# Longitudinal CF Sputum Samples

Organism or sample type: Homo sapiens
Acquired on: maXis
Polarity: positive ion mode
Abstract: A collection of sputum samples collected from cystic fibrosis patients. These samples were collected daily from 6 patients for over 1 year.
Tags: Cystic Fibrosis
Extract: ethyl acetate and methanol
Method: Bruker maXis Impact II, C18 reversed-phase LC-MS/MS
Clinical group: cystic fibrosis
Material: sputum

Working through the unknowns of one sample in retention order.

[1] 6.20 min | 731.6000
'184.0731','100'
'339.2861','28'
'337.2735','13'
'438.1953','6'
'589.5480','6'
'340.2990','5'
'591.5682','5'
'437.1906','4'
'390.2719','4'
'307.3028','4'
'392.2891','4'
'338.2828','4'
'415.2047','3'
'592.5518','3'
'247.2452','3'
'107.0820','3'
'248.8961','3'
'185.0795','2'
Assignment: Tentative formulas, best first: C41H84N2O6P+, score 0.10. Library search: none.

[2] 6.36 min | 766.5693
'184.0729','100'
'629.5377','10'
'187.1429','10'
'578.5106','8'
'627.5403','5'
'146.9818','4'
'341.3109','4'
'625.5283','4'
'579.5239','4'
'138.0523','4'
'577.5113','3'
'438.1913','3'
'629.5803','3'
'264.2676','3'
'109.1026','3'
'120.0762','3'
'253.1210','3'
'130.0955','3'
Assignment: Best ion formula, uncertain: C44H81NO7P+.

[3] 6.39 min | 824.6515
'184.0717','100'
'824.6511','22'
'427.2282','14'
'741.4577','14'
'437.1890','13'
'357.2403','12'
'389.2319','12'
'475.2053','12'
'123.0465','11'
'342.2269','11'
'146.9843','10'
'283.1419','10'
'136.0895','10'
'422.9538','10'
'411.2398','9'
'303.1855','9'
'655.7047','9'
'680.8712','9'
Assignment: Assigned ions: 655.7047 C47H91+, 146.9843 C4H4O4P+. Best ion formula, uncertain: C48H91NO7P+.

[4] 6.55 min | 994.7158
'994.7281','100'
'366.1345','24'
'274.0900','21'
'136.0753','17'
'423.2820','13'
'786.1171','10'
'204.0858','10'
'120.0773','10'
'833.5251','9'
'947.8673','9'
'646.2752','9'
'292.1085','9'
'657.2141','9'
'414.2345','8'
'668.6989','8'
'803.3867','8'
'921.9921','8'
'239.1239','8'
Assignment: Likely the lipid Hex2Cer 42:2;O2 (C54H101NO13, [M+Na]+). Another ion of the same compound would help confirm this.

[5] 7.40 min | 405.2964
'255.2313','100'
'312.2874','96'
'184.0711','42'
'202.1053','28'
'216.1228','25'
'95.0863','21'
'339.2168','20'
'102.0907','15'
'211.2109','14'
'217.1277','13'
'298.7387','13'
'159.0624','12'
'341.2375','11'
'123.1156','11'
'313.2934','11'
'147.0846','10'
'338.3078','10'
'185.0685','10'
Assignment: Small ions: 95.0863 C7H11+. Formula: undetermined. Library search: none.

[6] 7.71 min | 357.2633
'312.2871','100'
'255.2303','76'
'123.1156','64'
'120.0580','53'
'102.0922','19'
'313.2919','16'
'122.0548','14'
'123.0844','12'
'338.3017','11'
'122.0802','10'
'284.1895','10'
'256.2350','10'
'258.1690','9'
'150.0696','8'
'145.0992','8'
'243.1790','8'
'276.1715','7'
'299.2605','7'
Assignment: Small ions: 122.0802 C4H12NO3+, 102.0922 C5H12NO+. Formula: undetermined. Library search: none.

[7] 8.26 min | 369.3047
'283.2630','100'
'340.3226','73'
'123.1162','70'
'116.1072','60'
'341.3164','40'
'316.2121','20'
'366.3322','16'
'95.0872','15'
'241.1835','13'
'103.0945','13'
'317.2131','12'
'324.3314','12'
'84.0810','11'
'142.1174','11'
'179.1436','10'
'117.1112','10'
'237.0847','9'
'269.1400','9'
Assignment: Small ions: 84.0810 C5H10N+. Formula: undetermined. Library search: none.

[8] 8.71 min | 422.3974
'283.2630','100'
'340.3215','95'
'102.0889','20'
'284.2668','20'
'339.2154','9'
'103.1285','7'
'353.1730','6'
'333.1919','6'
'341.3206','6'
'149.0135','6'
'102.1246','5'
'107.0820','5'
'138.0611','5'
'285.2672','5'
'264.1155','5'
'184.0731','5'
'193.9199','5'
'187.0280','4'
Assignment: Tentative formulas, best first: C27H52NO2+, score 0.40. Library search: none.

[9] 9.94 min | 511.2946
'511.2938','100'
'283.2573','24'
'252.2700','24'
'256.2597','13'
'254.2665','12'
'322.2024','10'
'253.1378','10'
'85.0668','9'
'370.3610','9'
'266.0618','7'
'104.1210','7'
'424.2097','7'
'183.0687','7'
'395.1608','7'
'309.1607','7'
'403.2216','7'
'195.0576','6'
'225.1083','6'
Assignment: Best ion formula, uncertain: C29H45NaO4P+. Another ion of the same compound would help confirm this.

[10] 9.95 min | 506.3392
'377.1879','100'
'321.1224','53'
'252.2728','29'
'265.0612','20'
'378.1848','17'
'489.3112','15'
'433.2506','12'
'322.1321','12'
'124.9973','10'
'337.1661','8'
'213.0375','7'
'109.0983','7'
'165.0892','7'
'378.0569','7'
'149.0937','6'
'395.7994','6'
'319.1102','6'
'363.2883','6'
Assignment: Precursor loses NH3 to 489.3112. Fragment formulas: 378.1848 C20H29NO4P+, 377.1879 C21H30O4P+, 321.1224 C17H22O4P+, 265.0612 C13H14O4P+. Tentatively bis(2,4-ditert-butylphenyl) methyl phosphate, COP(=O)(Oc1ccc(C(C)(C)C)cc1C(C)(C)C)Oc1ccc(C(C)(C)C)cc1C(C)(C)C (C29H45O4P, [M+NH4]+).
Chance of each structure for C29H45O4P [M+NH4]+: 58% bis(2,4-ditert-butylphenyl) methyl phosphate, COP(=O)(Oc1ccc(C(C)(C)C)cc1C(C)(C)C)Oc1ccc(C(C)(C)C)cc1C(C)(C)C; 42% other

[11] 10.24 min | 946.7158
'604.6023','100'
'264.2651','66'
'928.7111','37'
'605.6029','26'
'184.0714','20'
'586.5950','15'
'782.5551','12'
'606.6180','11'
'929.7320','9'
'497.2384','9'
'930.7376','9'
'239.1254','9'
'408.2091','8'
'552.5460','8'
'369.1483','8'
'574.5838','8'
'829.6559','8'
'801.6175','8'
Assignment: Peaks explained: 928.7111 C52H98NO12+, 604.6023 C40H78NO2+, 586.5950 C40H76NO+. Likely formula C52H99NO13 ([M+H]+, ion C52H100NO13+). Class: Sphingolipids.

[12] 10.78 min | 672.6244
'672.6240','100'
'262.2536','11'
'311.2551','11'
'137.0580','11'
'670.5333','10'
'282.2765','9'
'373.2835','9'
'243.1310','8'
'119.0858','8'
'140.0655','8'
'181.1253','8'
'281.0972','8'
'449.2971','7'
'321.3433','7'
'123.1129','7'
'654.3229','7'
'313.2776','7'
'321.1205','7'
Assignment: Ion formula C42H83NNaO3+; adduct and structure open. Another ion of the same compound would help confirm this.

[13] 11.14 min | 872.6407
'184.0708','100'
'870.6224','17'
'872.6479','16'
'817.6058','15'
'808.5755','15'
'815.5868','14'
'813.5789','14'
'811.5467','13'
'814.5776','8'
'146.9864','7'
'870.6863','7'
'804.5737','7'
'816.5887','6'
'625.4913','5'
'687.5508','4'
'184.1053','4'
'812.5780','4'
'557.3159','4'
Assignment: Best ion formula, uncertain: C50H92NNaO7P+. Another ion of the same compound would help confirm this.

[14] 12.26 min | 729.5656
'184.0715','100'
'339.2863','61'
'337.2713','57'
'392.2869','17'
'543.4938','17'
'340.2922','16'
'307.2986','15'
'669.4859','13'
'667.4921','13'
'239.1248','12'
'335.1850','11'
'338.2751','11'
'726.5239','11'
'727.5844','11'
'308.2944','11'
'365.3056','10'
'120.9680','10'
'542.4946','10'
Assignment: Formula: undetermined. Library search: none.
